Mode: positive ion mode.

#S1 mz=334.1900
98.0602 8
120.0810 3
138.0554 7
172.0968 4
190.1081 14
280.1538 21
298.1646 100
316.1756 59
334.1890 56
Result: Small ions: 98.0602 C5H8NO+. Formula: undetermined. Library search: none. tR 1.5 min.

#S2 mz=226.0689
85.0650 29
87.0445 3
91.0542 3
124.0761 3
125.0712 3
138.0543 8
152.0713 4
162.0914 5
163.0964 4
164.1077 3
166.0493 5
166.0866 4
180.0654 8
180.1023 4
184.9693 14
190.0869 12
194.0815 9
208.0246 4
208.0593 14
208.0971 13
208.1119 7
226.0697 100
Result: Ion formula C8H13NNaO5+; adduct and structure open. Another ion of the same compound would help confirm this. tR 1.8 min.

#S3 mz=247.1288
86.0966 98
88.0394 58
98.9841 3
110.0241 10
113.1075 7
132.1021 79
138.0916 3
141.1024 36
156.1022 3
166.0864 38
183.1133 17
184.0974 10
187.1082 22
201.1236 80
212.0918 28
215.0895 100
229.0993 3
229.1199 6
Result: Likely formula C10H18N2O5 ([M+H]+, ion C10H19N2O5+). tR 2.0 min.
Peak assignments: m/z 86.0966 C5H12N+; m/z 88.0394 C3H6NO2+; m/z 110.0241 C5H4NO2+; m/z 113.1075 C6H13N2+; m/z 132.1021 C6H14NO2+; m/z 141.1024 C7H13N2O+; m/z 166.0864 C9H12NO2+; m/z 183.1133 C9H15N2O2+; m/z 184.0974 C9H14NO3+; m/z 187.1082 C8H15N2O3+; m/z 201.1236 C9H17N2O3+; m/z 212.0918 C10H14NO4+
Chance of each structure for C10H18N2O5 [M+H]+: 0.16 Asp-Ile, CCC(C)C(NC(=O)C(N)CC(=O)O)C(=O)O; 0.10 aspartylleucine, CC(C)CC(NC(=O)C(N)CC(=O)O)C(=O)O; 0.74 something else

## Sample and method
Organism: Pseudo-nitzschia delicatissima
Acquired on: Q-Exactive
Study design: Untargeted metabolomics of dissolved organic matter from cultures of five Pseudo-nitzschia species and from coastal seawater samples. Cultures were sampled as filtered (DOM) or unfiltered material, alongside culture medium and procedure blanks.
Sample metadata: extract: unfiltered; material: culture dissolved organic matter
Dataset: Pseudonitzschia Metabolomes
Tags: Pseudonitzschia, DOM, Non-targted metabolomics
